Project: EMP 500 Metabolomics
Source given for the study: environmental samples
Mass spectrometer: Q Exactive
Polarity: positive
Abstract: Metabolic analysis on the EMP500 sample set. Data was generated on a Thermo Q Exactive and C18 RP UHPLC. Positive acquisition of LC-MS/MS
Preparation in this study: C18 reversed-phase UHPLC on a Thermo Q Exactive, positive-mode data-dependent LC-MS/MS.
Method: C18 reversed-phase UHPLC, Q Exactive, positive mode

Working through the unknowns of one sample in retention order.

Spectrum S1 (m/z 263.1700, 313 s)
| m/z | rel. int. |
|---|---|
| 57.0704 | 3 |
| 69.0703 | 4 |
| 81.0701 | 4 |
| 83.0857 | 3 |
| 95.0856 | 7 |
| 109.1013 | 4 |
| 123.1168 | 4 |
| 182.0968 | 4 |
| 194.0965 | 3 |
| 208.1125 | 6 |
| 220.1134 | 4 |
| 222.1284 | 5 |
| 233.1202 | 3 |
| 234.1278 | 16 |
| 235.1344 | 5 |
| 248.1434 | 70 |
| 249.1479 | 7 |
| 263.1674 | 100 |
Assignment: No confident match or formula.

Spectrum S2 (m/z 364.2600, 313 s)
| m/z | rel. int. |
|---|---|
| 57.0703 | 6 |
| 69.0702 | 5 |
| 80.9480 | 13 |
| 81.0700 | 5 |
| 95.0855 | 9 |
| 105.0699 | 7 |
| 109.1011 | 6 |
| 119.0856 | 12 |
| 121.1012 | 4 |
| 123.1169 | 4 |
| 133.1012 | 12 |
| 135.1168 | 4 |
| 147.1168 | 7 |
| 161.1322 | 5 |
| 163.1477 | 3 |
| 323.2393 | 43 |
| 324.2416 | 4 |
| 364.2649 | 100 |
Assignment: Small ions: 163.1477 C12H19+, 161.1322 C12H17+, 147.1168 C11H15+, 135.1168 C10H15+, 133.1012 C10H13+, 123.1169 C9H15+, 121.1012 C9H13+, 119.0856 C9H11+, 109.1011 C8H13+, 105.0699 C8H9+, 95.0855 C7H11+, 81.0700 C6H9+, 69.0702 C5H9+, 57.0703 C4H9+.

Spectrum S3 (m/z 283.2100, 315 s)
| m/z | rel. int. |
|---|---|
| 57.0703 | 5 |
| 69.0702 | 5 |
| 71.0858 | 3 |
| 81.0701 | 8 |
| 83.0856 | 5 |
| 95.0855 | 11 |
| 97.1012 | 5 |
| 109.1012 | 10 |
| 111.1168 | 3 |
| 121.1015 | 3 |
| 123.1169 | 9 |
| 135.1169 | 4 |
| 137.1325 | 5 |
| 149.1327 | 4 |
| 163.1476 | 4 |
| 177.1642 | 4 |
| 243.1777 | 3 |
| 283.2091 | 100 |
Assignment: Best ion formula, uncertain: C17H31OS+. (p = 0.61).
Peak formulas, by exact mass: 283.2091 precursor; 243.1777 C14H27OS+ (C3H4 lost); 177.1642 C13H21+; 163.1476 C12H19+; 149.1327 C11H17+; 137.1325 C10H17+; 135.1169 C10H15+; 123.1169 C9H15+; 121.1015 C9H13+; 111.1168 C8H15+; 109.1012 C8H13+; 97.1012 C7H13+; 95.0855 C7H11+; 83.0856 C6H11+; 81.0701 C6H9+; 71.0858 C5H11+; 69.0702 C5H9+; 57.0703 C4H9+

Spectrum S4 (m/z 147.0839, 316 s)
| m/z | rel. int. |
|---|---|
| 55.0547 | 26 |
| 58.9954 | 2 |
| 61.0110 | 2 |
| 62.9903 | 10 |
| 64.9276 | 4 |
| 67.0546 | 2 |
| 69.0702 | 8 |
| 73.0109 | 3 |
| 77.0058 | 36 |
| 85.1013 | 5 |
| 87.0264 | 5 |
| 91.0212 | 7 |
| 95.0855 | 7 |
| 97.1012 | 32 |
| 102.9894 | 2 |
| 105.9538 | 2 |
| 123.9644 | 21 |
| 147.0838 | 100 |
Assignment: Likely formula C7H14OS ([M+H]+, ion C7H15OS+). (p = 0.84).
Peak formulas, by exact mass: 147.0838 precursor; 97.1012 C7H13+ (H2OS lost); 95.0855 C7H11+ (H4OS lost); 91.0212 C3H7OS+ (C4H8 lost); 87.0264 C4H7S+ (C3H8O lost); 85.1013 C6H13+ (CH2OS lost); 77.0058 C2H5OS+ (C5H10 lost); 73.0109 C3H5S+ (C4H10O lost); 69.0702 C5H9+ (C2H6OS lost); 67.0546 C5H7+ (C2H8OS lost); 62.9903 CH3OS+ (C6H12 lost); 61.0110 C2H5S+ (C5H10O lost); 58.9954 C2H3S+ (C5H12O lost); 55.0547 C4H7+ (C3H8OS lost)

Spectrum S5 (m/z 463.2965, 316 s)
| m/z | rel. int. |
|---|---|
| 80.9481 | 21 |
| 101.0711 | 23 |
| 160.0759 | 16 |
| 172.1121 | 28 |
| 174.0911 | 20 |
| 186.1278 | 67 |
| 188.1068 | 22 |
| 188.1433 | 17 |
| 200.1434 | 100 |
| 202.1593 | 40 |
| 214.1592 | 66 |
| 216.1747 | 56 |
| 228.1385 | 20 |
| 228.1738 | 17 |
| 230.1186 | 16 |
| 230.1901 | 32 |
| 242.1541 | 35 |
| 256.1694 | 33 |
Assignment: Formula candidates: C29H39N2O3+, score 0.14. Small ions: 172.1121 C12H14N+, 101.0711 C4H9N2O+.

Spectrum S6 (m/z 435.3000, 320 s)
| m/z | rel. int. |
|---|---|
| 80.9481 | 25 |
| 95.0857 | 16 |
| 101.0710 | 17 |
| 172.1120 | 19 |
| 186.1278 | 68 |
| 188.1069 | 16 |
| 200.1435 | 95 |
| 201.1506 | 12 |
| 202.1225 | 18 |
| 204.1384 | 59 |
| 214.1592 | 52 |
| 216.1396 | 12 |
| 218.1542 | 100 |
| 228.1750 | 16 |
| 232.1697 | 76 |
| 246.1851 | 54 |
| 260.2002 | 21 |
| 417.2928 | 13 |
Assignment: Best ion formula, uncertain: C28H39N2O2+. (p = 0.82).
Peak formulas, by exact mass: 417.2928 C28H37N2O+ (H2O lost); 260.2002 C17H26NO+; 246.1851 C16H24NO+; 232.1697 C15H22NO+; 228.1750 C16H22N+; 218.1542 C14H20NO+; 216.1396 C14H18NO+; 214.1592 C15H20N+; 204.1384 C13H18NO+; 202.1225 C13H16NO+; 201.1506 C14H19N+•; 200.1435 C14H18N+; 188.1069 C12H14NO+; 186.1278 C13H16N+; 172.1120 C12H14N+; 101.0710 C4H9N2O+; 95.0857 C7H11+

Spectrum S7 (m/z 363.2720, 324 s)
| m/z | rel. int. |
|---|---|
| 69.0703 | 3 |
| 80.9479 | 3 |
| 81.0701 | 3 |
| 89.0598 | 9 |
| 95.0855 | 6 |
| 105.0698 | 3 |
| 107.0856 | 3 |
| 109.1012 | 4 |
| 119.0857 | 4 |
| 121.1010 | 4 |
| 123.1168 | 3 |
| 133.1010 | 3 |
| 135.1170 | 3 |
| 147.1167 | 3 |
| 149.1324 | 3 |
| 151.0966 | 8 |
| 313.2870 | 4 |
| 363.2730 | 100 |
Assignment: Formula candidates: C19H39O6+, score 0.23. Small ions: 149.1324 C11H17+, 147.1167 C11H15+, 135.1170 C10H15+, 133.1010 C10H13+, 123.1168 C9H15+, 121.1010 C9H13+, 119.0857 C9H11+, 109.1012 C8H13+, 107.0856 C8H11+, 105.0698 C8H9+, 95.0855 C7H11+, 89.0598 C4H9O2+, 81.0701 C6H9+, 69.0703 C5H9+. Commonly read as 89.0598 (polyethylene glycol unit), though other structures fit.

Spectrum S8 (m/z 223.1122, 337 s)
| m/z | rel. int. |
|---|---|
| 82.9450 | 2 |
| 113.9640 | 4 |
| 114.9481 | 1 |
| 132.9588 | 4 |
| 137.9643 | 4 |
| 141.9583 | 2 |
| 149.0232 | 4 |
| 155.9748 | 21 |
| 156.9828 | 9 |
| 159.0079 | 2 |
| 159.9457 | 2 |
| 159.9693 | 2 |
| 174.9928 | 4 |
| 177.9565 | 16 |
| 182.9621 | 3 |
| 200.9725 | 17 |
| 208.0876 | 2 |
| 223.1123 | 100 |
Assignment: Best ion formula, uncertain: C11H20NaOS+. Another ion of the same compound would help confirm this.

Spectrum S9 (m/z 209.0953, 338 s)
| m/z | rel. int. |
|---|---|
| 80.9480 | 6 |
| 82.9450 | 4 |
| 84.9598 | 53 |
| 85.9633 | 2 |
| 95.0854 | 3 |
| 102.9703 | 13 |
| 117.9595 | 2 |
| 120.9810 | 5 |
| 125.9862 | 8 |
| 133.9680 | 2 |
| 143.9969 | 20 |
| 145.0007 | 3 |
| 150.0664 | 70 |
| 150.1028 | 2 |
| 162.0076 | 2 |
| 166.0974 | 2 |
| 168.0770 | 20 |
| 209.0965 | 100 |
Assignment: Probably not a sample metabolite as such: calcium adduct ion, CaC9H17N2O+. (p = 0.62)

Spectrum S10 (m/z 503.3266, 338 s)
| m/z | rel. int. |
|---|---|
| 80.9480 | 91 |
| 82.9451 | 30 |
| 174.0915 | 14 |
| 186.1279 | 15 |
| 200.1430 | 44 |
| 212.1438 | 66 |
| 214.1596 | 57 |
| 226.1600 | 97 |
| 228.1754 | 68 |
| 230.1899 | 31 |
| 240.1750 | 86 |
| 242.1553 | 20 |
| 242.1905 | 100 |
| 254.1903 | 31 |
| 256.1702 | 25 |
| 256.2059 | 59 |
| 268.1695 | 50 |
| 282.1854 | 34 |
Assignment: No confident match or formula.

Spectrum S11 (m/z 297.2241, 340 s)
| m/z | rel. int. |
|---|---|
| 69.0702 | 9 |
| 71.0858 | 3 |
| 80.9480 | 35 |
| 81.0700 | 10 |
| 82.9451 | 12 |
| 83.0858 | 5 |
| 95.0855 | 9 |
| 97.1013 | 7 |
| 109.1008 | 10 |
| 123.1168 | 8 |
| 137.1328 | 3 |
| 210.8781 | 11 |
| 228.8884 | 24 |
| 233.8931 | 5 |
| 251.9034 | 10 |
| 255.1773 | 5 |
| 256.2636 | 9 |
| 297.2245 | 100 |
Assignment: Precursor loses C3H6 to 255.1773. Small ions: 137.1328 C10H17+, 123.1168 C9H15+, 109.1008 C8H13+, 97.1013 C7H13+, 95.0855 C7H11+, 83.0858 C6H11+, 81.0700 C6H9+, 71.0858 C5H11+, 69.0702 C5H9+.

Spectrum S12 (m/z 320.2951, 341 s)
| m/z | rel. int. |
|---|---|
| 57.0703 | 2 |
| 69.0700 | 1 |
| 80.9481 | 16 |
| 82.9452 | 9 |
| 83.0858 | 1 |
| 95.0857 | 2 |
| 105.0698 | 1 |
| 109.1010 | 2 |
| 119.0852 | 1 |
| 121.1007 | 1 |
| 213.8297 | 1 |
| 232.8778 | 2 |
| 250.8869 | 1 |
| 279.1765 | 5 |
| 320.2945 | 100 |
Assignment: Small ions: 121.1007 C9H13+, 119.0852 C9H11+, 109.1010 C8H13+, 105.0698 C8H9+, 95.0857 C7H11+, 83.0858 C6H11+, 69.0700 C5H9+, 57.0703 C4H9+.

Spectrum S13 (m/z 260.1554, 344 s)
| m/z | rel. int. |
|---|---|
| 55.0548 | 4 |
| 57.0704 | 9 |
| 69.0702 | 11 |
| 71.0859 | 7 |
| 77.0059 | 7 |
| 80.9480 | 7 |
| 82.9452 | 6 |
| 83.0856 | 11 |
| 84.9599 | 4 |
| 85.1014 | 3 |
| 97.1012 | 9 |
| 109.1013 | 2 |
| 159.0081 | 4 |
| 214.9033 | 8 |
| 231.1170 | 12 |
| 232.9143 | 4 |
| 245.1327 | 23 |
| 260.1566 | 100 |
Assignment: Small ions: 57.0704 C4H9+, 55.0548 C4H7+.

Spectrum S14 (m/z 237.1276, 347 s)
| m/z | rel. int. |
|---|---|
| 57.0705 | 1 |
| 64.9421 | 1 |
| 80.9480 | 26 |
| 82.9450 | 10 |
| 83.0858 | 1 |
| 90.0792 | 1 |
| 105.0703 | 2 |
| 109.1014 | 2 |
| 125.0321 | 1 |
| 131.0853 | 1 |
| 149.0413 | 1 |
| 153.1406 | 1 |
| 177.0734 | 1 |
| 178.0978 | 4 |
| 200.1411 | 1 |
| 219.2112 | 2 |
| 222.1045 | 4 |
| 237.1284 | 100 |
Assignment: Small ions: 105.0703 C8H9+.

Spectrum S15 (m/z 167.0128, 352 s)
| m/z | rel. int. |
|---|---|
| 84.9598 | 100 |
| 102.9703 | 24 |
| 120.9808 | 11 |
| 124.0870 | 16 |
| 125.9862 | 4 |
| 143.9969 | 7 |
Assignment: Probably not a sample metabolite as such: calcium adduct ion, CaC5H7N2O2+. (p = 0.89)

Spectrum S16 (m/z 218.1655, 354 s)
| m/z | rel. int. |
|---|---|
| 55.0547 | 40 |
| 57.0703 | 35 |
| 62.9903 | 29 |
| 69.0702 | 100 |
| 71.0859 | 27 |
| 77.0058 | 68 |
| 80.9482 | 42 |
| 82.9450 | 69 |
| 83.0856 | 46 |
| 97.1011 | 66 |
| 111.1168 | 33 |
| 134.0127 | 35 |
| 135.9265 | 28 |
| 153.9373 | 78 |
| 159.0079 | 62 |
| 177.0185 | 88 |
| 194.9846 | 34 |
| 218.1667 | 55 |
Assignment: Best ion formula, uncertain: C12H25OS+. The selected precursor is its M+1 isotope peak.

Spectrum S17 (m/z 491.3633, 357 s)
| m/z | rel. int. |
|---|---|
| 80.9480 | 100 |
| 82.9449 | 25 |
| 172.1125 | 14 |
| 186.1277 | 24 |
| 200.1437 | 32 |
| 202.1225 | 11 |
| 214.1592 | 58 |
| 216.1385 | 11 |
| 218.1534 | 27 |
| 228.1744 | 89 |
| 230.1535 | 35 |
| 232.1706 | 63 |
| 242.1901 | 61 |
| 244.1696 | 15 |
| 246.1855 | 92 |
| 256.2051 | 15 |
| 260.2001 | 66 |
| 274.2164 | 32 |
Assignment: Possibly a dimer of the ion at 246.1855. Small ions: 172.1125 C12H14N+.

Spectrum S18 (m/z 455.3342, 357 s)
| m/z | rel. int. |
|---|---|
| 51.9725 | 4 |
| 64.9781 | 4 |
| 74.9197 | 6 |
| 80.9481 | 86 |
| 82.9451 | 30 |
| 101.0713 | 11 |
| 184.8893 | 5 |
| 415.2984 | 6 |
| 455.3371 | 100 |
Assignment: The ion is C24H48NaO6+. Another ion of the same compound would help confirm this. Much of the strong signal is not assigned to this ion.

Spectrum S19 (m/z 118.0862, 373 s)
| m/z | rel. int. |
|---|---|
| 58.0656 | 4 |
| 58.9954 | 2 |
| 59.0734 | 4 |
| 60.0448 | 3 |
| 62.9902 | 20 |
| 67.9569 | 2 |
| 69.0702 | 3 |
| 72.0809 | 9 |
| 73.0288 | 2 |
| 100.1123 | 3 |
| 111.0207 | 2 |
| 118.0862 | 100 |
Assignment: The ion is C5H12NO2+.

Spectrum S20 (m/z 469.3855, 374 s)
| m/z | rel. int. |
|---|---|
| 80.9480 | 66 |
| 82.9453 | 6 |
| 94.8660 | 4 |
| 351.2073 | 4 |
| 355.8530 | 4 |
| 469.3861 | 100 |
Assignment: Best ion formula, uncertain: C26H54NaO5+. Another ion of the same compound would help confirm this.

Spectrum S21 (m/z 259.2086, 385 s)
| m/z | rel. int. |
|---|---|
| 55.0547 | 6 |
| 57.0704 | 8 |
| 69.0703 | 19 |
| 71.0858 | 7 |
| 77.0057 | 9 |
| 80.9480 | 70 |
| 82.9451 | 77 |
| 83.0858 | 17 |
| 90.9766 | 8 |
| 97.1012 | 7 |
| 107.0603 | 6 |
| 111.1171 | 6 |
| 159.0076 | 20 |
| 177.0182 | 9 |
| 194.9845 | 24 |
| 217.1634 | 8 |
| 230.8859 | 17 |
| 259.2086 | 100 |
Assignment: Small ions: 111.1171 C8H15+, 97.1012 C7H13+, 83.0858 C6H11+, 71.0858 C5H11+, 69.0703 C5H9+, 57.0704 C4H9+, 55.0547 C4H7+.

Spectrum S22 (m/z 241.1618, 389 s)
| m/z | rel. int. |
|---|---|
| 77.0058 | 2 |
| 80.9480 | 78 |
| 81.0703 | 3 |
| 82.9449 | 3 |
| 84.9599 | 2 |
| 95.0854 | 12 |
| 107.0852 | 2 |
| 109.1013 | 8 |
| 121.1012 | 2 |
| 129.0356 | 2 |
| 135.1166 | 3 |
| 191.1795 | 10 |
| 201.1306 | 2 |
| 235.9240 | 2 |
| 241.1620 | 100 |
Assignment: Small ions: 109.1013 C8H13+, 95.0854 C7H11+.

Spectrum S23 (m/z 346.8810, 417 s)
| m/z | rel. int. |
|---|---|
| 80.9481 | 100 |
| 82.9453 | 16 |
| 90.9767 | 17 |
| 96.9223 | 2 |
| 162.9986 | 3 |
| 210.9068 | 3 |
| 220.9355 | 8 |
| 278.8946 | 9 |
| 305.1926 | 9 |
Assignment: Likely inorganic or metal-containing ion. (p = 0.80)

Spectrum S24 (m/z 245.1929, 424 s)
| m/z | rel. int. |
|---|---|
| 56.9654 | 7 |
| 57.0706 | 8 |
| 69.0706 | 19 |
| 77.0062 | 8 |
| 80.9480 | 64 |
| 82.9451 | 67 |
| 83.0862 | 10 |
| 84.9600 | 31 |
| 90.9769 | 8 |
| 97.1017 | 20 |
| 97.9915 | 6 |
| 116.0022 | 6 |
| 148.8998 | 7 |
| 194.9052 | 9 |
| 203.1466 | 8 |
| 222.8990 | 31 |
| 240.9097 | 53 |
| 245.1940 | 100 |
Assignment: Precursor loses C3H6 to 203.1466. Small ions: 97.1017 C7H13+, 83.0862 C6H11+, 69.0706 C5H9+, 57.0706 C4H9+.

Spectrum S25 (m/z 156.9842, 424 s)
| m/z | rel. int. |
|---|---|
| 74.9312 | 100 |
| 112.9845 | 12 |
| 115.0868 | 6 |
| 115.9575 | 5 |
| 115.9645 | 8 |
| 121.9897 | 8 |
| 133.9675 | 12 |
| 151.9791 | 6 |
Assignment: Likely inorganic or metal-containing ion. (p = 0.80)
